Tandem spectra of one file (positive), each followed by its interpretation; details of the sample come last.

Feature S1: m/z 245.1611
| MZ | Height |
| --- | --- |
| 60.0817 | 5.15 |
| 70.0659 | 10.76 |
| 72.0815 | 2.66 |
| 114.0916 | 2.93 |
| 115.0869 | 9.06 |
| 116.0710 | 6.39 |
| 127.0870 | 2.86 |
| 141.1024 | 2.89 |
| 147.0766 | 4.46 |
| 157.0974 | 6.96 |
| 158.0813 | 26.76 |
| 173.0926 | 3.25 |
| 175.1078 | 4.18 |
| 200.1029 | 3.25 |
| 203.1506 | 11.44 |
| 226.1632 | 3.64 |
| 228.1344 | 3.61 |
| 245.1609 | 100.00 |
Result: C10H21N4O3+; most likely C10H20N4O3 as [M+H]+. No structure assigned. Eluted at 581 s.
Peak assignments: 245.1609 precursor; 228.1344 C10H18N3O3+; 203.1506 C8H19N4O2+; 200.1029 C8H14N3O3+; 175.1078 C7H15N2O3+; 173.0926 C7H13N2O3+; 158.0813 C7H12NO3+; 157.0974 C7H13N2O2+; 147.0766 C5H11N2O3+; 141.1024 C7H13N2O+; 127.0870 C6H11N2O+; 116.0710 C5H10NO2+; 115.0869 C5H11N2O+; 114.0916 C6H12NO+; 72.0815 C4H10N+; 70.0659 C4H8N+; 60.0817 C3H10N+

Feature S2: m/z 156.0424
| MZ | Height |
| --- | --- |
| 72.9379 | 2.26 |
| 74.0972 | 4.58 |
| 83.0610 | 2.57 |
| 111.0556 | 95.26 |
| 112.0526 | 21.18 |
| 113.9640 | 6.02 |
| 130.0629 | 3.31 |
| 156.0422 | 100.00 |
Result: Mass differences fit CO2 to 112.0526. Eluted at 582 s.

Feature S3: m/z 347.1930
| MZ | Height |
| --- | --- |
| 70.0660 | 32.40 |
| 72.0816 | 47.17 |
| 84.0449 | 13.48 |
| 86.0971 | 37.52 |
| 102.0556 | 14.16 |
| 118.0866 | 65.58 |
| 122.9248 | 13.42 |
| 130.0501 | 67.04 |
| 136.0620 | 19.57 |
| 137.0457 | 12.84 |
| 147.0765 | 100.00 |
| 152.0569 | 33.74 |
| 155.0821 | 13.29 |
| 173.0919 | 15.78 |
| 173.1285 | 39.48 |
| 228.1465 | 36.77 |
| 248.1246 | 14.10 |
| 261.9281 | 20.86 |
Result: C14H27N4O6+; most likely C14H26N4O6 as [M+H]+. No structure assigned. Likely class: Polypeptides. This scan alone may not settle the call. Eluted at 580 s.
Peak assignments: 248.1246 C9H18N3O5+; 173.1285 C8H17N2O2+; 173.0919 C7H13N2O3+; 155.0821 C7H11N2O2+; 147.0765 C5H11N2O3+; 130.0501 C5H8NO3+; 118.0866 C5H12NO2+; 102.0556 C4H8NO2+; 86.0971 C5H12N+; 84.0449 C4H6NO+; 72.0816 C4H10N+; 70.0660 C4H8N+

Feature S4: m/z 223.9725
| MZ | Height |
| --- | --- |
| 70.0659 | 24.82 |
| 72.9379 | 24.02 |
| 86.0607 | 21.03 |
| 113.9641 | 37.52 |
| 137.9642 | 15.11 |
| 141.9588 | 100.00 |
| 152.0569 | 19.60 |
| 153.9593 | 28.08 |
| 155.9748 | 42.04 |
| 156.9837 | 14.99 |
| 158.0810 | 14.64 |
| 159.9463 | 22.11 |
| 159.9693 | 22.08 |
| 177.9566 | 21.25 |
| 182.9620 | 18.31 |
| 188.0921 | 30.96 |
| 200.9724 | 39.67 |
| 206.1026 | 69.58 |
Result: Probably not a sample metabolite as such: iron adduct ion, FeC4H7N3O3Na+. Eluted at 586 s.

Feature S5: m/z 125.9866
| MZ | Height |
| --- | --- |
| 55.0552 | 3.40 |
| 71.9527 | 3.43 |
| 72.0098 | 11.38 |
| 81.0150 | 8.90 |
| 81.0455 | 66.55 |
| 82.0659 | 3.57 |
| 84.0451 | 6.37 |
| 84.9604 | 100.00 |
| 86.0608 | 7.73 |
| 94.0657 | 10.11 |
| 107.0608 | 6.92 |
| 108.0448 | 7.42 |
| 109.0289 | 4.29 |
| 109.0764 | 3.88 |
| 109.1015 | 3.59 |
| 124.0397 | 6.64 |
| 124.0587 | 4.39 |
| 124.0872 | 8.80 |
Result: No annotation. Eluted at 572 s.

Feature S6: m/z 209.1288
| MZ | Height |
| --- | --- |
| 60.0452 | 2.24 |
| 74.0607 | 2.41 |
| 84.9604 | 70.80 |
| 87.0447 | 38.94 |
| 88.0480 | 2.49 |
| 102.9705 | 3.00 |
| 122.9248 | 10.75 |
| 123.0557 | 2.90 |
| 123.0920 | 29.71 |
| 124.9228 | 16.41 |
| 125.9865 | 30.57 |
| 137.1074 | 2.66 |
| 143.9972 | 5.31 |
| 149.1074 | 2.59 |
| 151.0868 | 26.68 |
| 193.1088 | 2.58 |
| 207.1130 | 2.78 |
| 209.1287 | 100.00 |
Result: Best ion formula, uncertain: C11H17N2O2+. The call may need more than this one scan. Eluted at 574 s.

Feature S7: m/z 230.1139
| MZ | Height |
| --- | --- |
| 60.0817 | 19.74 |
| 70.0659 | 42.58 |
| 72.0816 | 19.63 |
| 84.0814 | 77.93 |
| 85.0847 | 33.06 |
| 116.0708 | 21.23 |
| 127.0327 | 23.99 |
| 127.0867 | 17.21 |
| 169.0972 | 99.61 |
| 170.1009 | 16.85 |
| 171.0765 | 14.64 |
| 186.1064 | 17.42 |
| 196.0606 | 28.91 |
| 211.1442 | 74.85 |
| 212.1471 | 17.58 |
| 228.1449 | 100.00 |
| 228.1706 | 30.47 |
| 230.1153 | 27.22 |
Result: By mass alone: 171.0765 C7H11N2O3+, 169.0972 C8H13N2O2+, 127.0867 C6H11N2O+, 116.0708 C5H10NO2+, 84.0814 C5H10N+. Eluted at 584 s.

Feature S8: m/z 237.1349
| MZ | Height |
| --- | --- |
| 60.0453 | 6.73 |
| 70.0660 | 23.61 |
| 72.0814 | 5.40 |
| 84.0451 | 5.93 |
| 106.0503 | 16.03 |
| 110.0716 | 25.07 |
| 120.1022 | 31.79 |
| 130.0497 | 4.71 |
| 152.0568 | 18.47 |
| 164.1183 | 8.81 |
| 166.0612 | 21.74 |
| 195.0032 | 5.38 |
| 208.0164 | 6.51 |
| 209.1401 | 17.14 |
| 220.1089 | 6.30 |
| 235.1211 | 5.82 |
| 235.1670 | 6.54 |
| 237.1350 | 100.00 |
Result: Best ion formula, uncertain: C11H17N4O2+. This ion alone may not settle the call. Eluted at 589 s.
Peak assignments: 237.1350 precursor; 220.1089 C11H14N3O2+; 209.1401 C10H17N4O+; 166.0612 C7H8N3O2+; 164.1183 C9H14N3+; 120.1022 C5H14NO2+; 110.0716 C5H8N3+; 84.0451 C4H6NO+; 72.0814 C4H10N+; 70.0660 C4H8N+; 60.0453 C2H6NO+

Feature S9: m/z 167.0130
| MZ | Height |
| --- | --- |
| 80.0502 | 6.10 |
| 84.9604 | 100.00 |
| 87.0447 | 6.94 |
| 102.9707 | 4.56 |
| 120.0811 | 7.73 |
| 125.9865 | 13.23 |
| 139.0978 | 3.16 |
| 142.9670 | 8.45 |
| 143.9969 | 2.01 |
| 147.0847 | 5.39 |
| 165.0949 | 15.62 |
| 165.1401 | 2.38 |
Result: Reads as inorganic or metal-containing ion. Eluted at 587 s.

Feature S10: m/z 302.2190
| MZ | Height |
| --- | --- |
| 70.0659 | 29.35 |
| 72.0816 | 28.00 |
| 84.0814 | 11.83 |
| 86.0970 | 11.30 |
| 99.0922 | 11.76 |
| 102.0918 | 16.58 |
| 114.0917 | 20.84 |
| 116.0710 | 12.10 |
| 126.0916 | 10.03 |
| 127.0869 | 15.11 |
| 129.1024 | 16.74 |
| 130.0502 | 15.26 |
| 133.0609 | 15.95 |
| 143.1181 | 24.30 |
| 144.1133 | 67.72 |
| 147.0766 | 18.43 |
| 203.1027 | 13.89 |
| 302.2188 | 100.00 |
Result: C13H28N5O3+; most likely C13H27N5O3 as [M+H]+. No structure assigned. Eluted at 579 s.
Peak assignments: 302.2188 precursor; 147.0766 C5H11N2O3+; 144.1133 C6H14N3O+; 143.1181 C7H15N2O+; 133.0609 C4H9N2O3+; 130.0502 C5H8NO3+; 129.1024 C6H13N2O+; 127.0869 C6H11N2O+; 126.0916 C7H12NO+; 116.0710 C5H10NO2+; 114.0917 C6H12NO+; 102.0918 C5H12NO+; 99.0922 C5H11N2+; 86.0970 C5H12N+; 84.0814 C5H10N+; 72.0816 C4H10N+; 70.0659 C4H8N+
Chance of each structure for C13H27N5O3 [M+H]+: CC(=O)NC(C(=O)NC(CO)CCCNC(=N)N)C(C)C (in silico) (15%); not listed (85%)

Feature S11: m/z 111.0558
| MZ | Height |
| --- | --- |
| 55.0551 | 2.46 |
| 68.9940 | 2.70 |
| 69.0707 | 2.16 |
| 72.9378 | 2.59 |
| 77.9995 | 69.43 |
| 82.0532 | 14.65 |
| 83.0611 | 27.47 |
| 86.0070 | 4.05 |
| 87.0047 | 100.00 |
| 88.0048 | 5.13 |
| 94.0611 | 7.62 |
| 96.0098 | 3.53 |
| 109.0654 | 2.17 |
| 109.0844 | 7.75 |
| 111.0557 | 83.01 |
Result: Mass differences fit CO to 83.0611. By mass alone: 83.0611 C4H7N2+. Eluted at 588 s.

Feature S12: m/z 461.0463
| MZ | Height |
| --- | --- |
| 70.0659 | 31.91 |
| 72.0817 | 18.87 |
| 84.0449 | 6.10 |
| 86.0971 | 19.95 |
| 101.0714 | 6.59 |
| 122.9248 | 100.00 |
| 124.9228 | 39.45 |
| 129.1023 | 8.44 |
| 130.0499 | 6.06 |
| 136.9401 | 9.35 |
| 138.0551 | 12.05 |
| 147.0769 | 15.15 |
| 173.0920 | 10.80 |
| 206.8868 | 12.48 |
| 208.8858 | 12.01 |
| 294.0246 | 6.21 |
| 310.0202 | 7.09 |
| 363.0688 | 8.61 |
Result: By mass alone: 147.0769 C5H11N2O3+, 138.0551 C7H8NO2+, 130.0499 C5H8NO3+, 129.1023 C6H13N2O+, 101.0714 C4H9N2O+, 84.0449 C4H6NO+. Eluted at 586 s.

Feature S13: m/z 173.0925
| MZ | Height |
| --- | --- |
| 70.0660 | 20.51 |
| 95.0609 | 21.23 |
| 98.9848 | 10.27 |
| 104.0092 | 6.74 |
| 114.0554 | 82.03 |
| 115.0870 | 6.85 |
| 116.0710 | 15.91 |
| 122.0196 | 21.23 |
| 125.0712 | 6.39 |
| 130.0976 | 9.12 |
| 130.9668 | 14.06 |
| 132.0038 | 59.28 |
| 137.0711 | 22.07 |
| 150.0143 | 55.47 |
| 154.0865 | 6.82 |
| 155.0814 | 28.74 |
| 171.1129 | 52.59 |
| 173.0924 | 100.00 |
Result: Mass differences fit H2O to 155.0814, 2 H2O to 137.0711. By mass alone: 125.0712 C6H9N2O+, 116.0710 C5H10NO2+, 115.0870 C5H11N2O+, 114.0554 C5H8NO2+, 95.0609 C5H7N2+. Eluted at 589 s.

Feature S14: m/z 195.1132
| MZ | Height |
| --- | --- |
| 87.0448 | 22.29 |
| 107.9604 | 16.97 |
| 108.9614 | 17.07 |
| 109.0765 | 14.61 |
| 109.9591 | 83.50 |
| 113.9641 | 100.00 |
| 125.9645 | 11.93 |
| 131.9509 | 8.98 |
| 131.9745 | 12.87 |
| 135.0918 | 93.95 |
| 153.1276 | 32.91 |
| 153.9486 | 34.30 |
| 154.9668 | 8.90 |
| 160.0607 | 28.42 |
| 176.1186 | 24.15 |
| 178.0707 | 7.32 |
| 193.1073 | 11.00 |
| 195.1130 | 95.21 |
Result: Mass differences fit C2H4O2 to 135.0918. By mass alone: 135.0918 C8H11N2+, 109.0765 C6H9N2+. Eluted at 590 s.

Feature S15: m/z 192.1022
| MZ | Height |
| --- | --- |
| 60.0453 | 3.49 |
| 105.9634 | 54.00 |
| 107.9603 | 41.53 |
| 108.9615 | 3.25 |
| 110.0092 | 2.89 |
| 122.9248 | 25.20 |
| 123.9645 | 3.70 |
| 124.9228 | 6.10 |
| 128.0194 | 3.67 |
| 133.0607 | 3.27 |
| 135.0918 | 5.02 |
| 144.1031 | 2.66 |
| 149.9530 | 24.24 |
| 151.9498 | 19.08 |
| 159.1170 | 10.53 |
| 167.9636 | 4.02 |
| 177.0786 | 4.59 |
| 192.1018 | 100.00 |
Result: By mass alone: 135.0918 C8H11N2+. Eluted at 589 s.

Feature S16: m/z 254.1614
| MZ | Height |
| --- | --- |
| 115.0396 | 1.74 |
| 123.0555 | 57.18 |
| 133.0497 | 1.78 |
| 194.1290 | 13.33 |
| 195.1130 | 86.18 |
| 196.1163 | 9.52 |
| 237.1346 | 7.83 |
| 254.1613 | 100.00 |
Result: [M+H]+ of C11H19N5O2; a weak lead is Verpacamide A, NC(N)=NCCCC1NC(=O)C2CCCN2C1=O or something close to it. Eluted at 585 s.
Peak assignments: 254.1613 precursor; 237.1346 C11H17N4O2+; 195.1130 C10H15N2O2+; 194.1290 C10H16N3O+; 123.0555 C6H7N2O+
Chance of each structure for C11H19N5O2 [M+H]+: Verpacamide A, NC(N)=NCCCC1NC(=O)C2CCCN2C1=O (56%); not listed (44%)

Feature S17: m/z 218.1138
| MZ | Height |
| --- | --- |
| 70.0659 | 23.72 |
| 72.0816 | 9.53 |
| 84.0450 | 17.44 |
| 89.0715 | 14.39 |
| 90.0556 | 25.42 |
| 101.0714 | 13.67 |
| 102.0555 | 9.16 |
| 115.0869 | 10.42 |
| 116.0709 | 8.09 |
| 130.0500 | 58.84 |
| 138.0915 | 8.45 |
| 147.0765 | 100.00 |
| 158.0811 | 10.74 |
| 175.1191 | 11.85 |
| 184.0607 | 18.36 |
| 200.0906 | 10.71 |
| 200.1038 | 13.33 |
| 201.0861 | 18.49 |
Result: [M+H]+ of C8H15N3O4; a weak lead is Alanyl-l-glutamine, CC(N)C(=O)NC(CCC(N)=O)C(=O)O or something close to it. Likely class: Carboxylic acids and derivatives. Eluted at 582 s.
Peak assignments: 200.1038 C8H14N3O3+; 158.0811 C7H12NO3+; 147.0765 C5H11N2O3+; 130.0500 C5H8NO3+; 116.0709 C5H10NO2+; 115.0869 C5H11N2O+; 102.0555 C4H8NO2+; 101.0714 C4H9N2O+; 90.0556 C3H8NO2+; 89.0715 C3H9N2O+; 84.0450 C4H6NO+; 72.0816 C4H10N+; 70.0659 C4H8N+
Chance of each structure for C8H15N3O4 [M+H]+: Alanyl-l-glutamine, CC(N)C(=O)NC(CCC(N)=O)C(=O)O (54%); not listed (46%)

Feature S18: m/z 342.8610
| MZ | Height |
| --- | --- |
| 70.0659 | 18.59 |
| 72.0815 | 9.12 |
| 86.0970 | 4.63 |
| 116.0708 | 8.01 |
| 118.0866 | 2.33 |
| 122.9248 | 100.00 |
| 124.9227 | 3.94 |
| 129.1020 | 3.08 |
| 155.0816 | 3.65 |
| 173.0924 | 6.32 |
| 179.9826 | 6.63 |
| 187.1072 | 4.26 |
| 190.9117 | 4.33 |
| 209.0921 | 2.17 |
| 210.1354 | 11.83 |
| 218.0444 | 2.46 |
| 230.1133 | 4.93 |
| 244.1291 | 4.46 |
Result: By mass alone: 116.0708 C5H10NO2+. Eluted at 575 s.

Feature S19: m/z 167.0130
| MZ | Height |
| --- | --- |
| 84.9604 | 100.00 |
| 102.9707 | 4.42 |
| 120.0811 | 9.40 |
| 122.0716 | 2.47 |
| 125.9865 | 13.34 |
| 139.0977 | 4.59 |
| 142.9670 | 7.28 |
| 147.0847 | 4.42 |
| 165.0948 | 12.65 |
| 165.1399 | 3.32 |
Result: Reads as inorganic or metal-containing ion. This scan alone may not settle the call. Eluted at 575 s.

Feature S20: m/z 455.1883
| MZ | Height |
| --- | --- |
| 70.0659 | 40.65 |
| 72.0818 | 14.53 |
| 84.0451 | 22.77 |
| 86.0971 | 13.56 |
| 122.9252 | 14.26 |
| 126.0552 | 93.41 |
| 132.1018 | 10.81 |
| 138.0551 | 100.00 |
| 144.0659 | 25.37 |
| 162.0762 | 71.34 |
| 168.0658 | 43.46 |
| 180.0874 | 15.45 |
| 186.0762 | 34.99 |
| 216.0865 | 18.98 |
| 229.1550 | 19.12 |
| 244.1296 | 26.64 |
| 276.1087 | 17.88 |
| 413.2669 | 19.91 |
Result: Likely (NAG)(MUR)-None, CC(=O)NC1C(OC2C(CO)OC(O)C(N)C2OC(C)C(=O)O)OC(CO)C(O)C1O or a close isomer (C17H30N2O12, [M+H]+). Likely class: Organooxygen compounds. Eluted at 580 s.
Peak assignments: 276.1087 C11H18NO7+; 229.1550 C11H21N2O3+; 216.0865 C9H14NO5+; 186.0762 C8H12NO4+; 180.0874 C6H14NO5+; 168.0658 C8H10NO3+; 162.0762 C6H12NO4+; 144.0659 C6H10NO3+; 138.0551 C7H8NO2+; 132.1018 C6H14NO2+; 126.0552 C6H8NO2+; 86.0971 C5H12N+; 84.0451 C4H6NO+; 72.0818 C4H10N+; 70.0659 C4H8N+

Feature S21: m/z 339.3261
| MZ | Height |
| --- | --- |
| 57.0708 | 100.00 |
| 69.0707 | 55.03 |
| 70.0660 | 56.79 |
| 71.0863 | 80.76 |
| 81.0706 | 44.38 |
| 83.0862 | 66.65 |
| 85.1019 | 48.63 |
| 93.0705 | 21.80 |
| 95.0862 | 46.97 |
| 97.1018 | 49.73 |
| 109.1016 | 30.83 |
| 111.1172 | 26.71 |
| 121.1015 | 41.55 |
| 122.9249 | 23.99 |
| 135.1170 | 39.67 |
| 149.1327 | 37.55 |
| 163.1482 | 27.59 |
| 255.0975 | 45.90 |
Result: By mass alone: 135.1170 C10H15+, 121.1015 C9H13+, 111.1172 C8H15+, 109.1016 C8H13+, 97.1018 C7H13+, 95.0862 C7H11+, 93.0705 C7H9+, 85.1019 C6H13+, 83.0862 C6H11+, 81.0706 C6H9+. Eluted at 581 s.

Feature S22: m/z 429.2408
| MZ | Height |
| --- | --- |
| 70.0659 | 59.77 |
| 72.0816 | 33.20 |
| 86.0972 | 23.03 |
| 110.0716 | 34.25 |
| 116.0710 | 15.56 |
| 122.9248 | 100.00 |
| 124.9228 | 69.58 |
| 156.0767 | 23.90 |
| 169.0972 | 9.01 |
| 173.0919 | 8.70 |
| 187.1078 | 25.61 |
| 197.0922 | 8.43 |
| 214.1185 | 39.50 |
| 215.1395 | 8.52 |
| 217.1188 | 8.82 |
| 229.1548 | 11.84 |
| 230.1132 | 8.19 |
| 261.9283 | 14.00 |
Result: By mass alone: 169.0972 C8H13N2O2+, 156.0767 C6H10N3O2+, 116.0710 C5H10NO2+, 110.0716 C5H8N3+. Eluted at 573 s.

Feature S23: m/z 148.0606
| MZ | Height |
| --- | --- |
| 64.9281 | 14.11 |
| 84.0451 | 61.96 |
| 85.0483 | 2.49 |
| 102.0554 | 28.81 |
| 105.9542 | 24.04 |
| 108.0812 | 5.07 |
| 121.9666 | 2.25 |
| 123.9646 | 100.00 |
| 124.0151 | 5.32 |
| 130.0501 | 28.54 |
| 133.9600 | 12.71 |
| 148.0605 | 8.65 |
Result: Best structure, with high confidence: glutamic acid, NC(CCC(=O)O)C(=O)O (C5H9NO4, [M+H]+). Much of the strong signal is not assigned to this ion. Eluted at 577 s.

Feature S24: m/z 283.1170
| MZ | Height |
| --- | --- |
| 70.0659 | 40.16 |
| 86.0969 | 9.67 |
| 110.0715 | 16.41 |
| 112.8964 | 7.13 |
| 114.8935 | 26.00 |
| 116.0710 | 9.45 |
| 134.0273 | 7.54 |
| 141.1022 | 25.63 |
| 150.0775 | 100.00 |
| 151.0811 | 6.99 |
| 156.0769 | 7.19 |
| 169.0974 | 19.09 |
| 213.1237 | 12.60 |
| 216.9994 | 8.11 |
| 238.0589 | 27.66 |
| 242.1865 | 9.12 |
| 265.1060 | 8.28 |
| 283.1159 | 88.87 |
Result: Best ion formula, uncertain: C10H20KN4O3+. This ion alone may not settle the call. Eluted at 575 s.
Peak assignments: 283.1159 precursor; 265.1060 C10H18KN4O2+; 238.0589 C8H13KN3O3+; 213.1237 C10H17N2O3+; 169.0974 C8H13N2O2+; 156.0769 C6H10N3O2+; 141.1022 C7H13N2O+; 116.0710 C5H10NO2+; 110.0715 C5H8N3+; 86.0969 C5H12N+; 70.0659 C4H8N+

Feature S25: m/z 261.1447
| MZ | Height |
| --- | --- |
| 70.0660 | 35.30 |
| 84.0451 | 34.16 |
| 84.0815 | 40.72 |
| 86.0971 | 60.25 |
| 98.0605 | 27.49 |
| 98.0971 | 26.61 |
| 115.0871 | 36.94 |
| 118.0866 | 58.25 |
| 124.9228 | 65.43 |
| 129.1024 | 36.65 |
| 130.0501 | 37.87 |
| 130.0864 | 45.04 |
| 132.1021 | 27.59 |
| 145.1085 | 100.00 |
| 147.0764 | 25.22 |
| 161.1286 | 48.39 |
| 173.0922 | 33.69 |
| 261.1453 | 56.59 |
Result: Mass differences fit C5H7NO3 to 132.1021, C5H8O4 to 129.1024, C6H10O4 to 115.0871. By mass alone: 173.0922 C7H13N2O3+, 161.1286 C7H17N2O2+, 147.0764 C5H11N2O3+, 145.1085 C5H13N4O+, 132.1021 C6H14NO2+, 130.0864 C6H12NO2+, 130.0501 C5H8NO3+, 129.1024 C6H13N2O+, 118.0866 C5H12NO2+, 115.0871 C5H11N2O+, 98.0971 C6H12N+, 98.0605 C5H8NO+, 86.0971 C5H12N+, 84.0815 C5H10N+, 84.0451 C4H6NO+. Eluted at 578 s.

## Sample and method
Organism or sample type: Streptomyces nojiriensis
Instrument: Q Exactive HF
Genotype: wild type
Material: culture extract
Genome: CP071139
Strain: JCM 3382
Data set: LC-MS/MS analaysis of Streptomyces nojiriensis JCM 3382 for secondary metabolite screening
Keywords: Streptomyces nojiriensis JCM 3382, antibiotics, nojirimycin, biosynthetic gene cluster, secondary metabolism, comparative genomics
Accession: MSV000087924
